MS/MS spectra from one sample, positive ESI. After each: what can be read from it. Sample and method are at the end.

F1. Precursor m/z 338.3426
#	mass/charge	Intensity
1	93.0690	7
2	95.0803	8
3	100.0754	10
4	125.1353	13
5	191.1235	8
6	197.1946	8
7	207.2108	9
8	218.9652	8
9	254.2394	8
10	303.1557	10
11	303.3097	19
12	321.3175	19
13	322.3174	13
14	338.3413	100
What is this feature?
Tentative composition C22H44NO+. RT 7.1 min.

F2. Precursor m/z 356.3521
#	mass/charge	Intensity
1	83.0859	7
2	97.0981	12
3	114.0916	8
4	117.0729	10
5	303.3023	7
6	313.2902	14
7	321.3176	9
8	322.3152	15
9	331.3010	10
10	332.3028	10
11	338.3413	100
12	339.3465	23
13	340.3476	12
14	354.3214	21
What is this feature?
C22H46NO2+; most likely C22H45NO2 as [M+H]+. No structure assigned. RT 7.1 min.

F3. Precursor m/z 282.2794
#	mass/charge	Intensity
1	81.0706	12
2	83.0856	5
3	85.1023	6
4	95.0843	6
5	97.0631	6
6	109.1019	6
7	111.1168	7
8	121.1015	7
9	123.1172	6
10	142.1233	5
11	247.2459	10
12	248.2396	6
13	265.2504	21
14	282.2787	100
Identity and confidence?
A weak lead: FA 18:1 amide, C18H35NO, [M+H]+. RT 7.2 min.

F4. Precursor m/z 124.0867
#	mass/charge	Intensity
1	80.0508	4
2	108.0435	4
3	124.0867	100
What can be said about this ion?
Ion formula C6H10N3+; adduct and structure open. A better scan would help confirm this. RT 7.3 min.

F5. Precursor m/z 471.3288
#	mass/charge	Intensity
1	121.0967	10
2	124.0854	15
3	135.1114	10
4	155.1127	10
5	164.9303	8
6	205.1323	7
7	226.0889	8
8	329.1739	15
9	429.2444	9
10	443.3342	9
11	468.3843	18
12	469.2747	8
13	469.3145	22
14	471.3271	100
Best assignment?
Tentative composition C24H48NaO7+. This ion alone may not settle the call. RT 7.3 min.

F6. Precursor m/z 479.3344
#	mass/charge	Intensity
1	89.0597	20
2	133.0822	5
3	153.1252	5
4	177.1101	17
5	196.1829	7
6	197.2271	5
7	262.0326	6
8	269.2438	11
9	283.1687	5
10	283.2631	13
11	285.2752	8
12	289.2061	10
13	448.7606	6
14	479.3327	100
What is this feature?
Tentative composition C31H44NO3+. What was isolated is the M+1 isotope of that ion. RT 7.3 min.

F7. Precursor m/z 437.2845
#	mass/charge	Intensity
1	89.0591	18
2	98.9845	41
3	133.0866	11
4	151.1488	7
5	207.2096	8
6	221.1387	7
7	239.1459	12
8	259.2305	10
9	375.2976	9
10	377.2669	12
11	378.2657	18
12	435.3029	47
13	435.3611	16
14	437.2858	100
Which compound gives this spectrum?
Tentative composition C23H42NaO6+. A better scan would help confirm this. RT 7.3 min.

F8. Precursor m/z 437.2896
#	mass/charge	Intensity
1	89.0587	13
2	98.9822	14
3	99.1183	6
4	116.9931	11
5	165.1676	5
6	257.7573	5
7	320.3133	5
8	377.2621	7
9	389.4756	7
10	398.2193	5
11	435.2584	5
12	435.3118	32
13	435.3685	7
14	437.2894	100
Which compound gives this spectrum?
Tentative composition C25H41O6+. A better scan would help confirm this. RT 7.3 min.

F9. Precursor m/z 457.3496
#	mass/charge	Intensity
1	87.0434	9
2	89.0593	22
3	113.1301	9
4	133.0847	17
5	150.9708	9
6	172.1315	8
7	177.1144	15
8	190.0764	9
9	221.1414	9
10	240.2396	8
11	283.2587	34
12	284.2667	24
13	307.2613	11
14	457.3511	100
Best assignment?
Tentative composition C26H49O6+. A better scan would help confirm this. RT 7.3 min.

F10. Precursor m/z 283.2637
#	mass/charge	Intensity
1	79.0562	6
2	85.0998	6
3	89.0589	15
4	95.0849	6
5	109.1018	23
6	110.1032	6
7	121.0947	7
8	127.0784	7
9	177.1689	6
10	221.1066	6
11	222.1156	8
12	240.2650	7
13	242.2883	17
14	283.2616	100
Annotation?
C18H35O2+; most likely C18H34O2 as [M+H]+. No structure assigned. RT 7.3 min.

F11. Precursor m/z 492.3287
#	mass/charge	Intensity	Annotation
1	81.0709	4
2	89.0585	6
3	133.0862	11
4	134.0849	3
5	139.1125	3
6	177.1141	6
7	199.1248	3
8	232.1296	3
9	239.2396	4
10	255.2391	4
11	283.2627	100	C18H35O2+
12	284.2659	24
13	329.2319	3
14	489.2923	3
Identity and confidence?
Tentative composition C28H46NO6+. A better scan would help confirm this. (p = 0.73). RT 7.3 min.

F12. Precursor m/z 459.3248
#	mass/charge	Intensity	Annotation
1	87.0452	3
2	89.0592	24
3	109.1002	2
4	131.0686	3
5	133.0856	19
6	134.0902	3
7	155.1049	3
8	177.1109	14
9	221.1395	7
10	239.2383	3
11	283.1618	3
12	283.2630	100	C18H35O2+ (C9H8N2O2 lost)
13	284.2656	20
14	457.3512	3
Identity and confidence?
Tentative composition C27H43N2O4+. A better scan would help confirm this. (p = 0.59). RT 7.3 min.

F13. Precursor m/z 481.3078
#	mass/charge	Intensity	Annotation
1	89.0592	3
2	95.0853	1
3	131.0717	1
4	133.0869	5
5	146.0945	1
6	155.1007	1
7	171.1399	1
8	177.1111	2
9	221.1375	1
10	239.2363	1	C16H31O+
11	283.2630	24	C18H35O2+ (C11H11KO lost)
12	284.2657	3
13	285.2686	1
14	481.3064	100	precursor
Annotation?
Tentative composition C29H46KO3+. This ion alone may not settle the call. (p = 0.62). RT 7.4 min.

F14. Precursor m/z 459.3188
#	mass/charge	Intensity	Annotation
1	89.0592	29
2	95.0844	3
3	102.0665	4
4	131.0668	2
5	133.0853	24
6	134.0907	4
7	155.0974	2
8	177.1115	14
9	199.1682	2
10	221.1389	7
11	239.2375	5	C16H31O+
12	283.2637	100	C18H35O2+ (C9H8N2O2 lost)
13	284.2654	14
14	416.9081	2
Best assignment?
Tentative composition C27H43N2O4+. A better scan would help confirm this. (p = 0.60). RT 7.4 min.

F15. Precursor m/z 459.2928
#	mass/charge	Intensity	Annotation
1	89.0593	11	C4H9O2+
2	96.0906	3
3	132.0740	2
4	133.0861	17
5	177.1161	9
6	196.0929	3
7	244.9077	2
8	283.2641	49	C18H35O2+ (C6H8O6 lost)
9	284.2652	12
10	431.7246	3
11	456.8061	3
12	457.3151	3
13	457.3503	5
14	459.2924	100	precursor
Which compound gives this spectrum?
Tentative composition C24H43O8+. A better scan would help confirm this. (p = 0.77). RT 7.4 min.

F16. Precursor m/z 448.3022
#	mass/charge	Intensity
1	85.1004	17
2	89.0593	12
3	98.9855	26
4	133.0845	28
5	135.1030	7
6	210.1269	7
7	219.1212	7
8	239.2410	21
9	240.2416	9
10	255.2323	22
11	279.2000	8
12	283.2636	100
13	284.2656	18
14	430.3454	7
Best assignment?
Fragments with one fitting formula: 89.0593 C4H9O2+, 85.1004 C6H13+. No confident formula. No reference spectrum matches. RT 7.4 min.

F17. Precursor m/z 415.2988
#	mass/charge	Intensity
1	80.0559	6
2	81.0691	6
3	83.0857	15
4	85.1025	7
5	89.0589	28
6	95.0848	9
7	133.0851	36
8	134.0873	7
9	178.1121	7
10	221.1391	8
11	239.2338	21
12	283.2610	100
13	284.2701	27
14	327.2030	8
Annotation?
Fragments with one fitting formula: 95.0848 C7H11+, 89.0589 C4H9O2+, 83.0857 C6H11+, 81.0691 C6H9+. No confident formula. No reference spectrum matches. RT 7.4 min.

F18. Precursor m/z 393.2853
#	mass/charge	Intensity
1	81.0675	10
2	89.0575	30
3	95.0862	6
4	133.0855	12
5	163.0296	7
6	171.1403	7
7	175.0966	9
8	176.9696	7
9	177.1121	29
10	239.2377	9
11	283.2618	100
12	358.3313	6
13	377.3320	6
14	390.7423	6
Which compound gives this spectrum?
Fragments with one fitting formula: 95.0862 C7H11+. No confident formula. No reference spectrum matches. RT 7.4 min.

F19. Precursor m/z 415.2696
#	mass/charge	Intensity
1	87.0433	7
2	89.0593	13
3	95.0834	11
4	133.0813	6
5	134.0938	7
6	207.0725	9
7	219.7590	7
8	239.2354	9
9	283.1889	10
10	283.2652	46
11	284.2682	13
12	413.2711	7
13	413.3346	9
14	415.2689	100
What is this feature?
Losses from the precursor: C6H8O6 to 239.2354. Fragments with one fitting formula: 89.0593 C4H9O2+, 87.0433 C4H7O2+. No confident formula. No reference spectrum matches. RT 7.4 min.

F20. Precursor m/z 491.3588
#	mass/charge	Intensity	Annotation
1	121.0875	6
2	133.0830	8
3	144.0790	4
4	235.1674	3
5	281.2513	3
6	283.2643	100	C18H35O2+
7	284.2714	23
8	285.2625	5
9	309.2779	11	C20H37O2+ (C6H14O6 lost)
10	323.1891	3
11	444.8021	3
12	466.3651	3
13	473.3567	3
14	488.3349	3
Annotation?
[M+H]+ of C26H50O8; probably CCCCCCCCCCCCCCCC(=O)OCCOCCOCCOCCOCC(=O)O or a near isomer. (p = 0.75). RT 7.5 min.
Possible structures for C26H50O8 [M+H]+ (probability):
CCCCCCCCCCCCCCCC(=O)OCCOCCOCCOCCOCC(=O)O: 75%
not listed: 25%

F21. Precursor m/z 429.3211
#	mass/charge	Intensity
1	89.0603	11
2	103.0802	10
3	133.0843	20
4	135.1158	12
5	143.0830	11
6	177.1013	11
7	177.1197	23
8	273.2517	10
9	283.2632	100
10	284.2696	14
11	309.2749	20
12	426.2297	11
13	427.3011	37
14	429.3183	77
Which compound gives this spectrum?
Tentative composition C24H45O6+. RT 7.5 min.

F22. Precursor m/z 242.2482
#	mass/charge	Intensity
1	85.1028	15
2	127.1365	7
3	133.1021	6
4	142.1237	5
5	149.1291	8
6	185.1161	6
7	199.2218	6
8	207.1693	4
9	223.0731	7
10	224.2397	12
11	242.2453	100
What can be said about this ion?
Ion formula C15H32NO+; adduct and structure open. A better scan would help confirm this. RT 7.5 min.

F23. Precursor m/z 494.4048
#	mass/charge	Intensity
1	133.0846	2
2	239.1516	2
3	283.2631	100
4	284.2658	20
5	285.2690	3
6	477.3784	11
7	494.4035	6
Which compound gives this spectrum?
Ion formula C26H56NO7+; adduct and structure open. Much of the strong signal is not assigned to this ion. RT 7.5 min.

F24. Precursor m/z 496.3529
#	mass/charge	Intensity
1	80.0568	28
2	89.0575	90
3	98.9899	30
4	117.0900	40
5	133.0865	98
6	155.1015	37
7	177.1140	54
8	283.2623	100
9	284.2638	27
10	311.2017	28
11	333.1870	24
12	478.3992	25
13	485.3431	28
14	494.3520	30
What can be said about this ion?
No confident formula. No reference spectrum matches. RT 7.6 min.

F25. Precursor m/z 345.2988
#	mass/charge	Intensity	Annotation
1	81.0679	4
2	93.0735	7
3	105.0447	7
4	109.0988	5
5	111.1168	5	C8H15+
6	124.1149	5
7	239.2322	21
8	250.2555	5
9	283.2633	100	C18H35O2+ (C2H6O2 lost)
10	284.2634	12
11	321.1184	4
12	331.2473	5
Best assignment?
[M+H]+ of C20H40O4; a weak lead is 2-(2-hydroxyethoxy)ethyl hexadecanoate, CCCCCCCCCCCCCCCC(=O)OCCOCCO or something close to it. Likely class: Fatty Acyls. A better scan would help confirm this. (p = 0.66). RT 7.7 min.
Possible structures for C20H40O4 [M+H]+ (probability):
2-(2-hydroxyethoxy)ethyl hexadecanoate, CCCCCCCCCCCCCCCC(=O)OCCOCCO: 66%
not listed: 34%

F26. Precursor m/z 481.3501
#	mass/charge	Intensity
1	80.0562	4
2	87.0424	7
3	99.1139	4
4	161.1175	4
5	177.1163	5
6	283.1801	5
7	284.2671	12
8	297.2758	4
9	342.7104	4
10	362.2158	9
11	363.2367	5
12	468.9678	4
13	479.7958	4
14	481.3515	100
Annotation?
Tentative composition C26H50NaO6+. This ion alone may not settle the call. RT 7.7 min.

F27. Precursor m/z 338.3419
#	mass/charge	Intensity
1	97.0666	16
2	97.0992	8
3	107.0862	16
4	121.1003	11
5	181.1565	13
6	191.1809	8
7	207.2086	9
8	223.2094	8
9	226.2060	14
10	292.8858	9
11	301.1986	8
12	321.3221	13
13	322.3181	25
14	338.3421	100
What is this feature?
C22H44NO+; most likely C22H43NO as [M+H]+. No structure assigned. RT 7.7 min.

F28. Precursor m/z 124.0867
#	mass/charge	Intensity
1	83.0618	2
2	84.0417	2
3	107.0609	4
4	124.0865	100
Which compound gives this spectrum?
Ion formula C6H10N3+; adduct and structure open. A better scan would help confirm this. RT 7.7 min.

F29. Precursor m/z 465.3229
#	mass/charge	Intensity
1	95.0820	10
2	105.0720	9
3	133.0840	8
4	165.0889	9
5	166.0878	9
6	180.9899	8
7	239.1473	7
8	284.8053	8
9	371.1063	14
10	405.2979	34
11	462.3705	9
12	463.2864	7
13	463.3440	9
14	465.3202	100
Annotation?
Tentative composition C27H45O6+. A better scan would help confirm this. RT 7.7 min.

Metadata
Source: Homo sapiens
Instrument: maXis
Preparation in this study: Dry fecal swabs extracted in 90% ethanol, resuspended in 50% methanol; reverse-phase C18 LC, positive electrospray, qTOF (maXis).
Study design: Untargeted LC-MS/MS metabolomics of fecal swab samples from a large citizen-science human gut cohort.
Run details: material: feces; clinical group: unhealthy (not otherwise specified); extract: 90% ethanol, resuspended in 50% methanol
Project: AmericanGut3K dataset
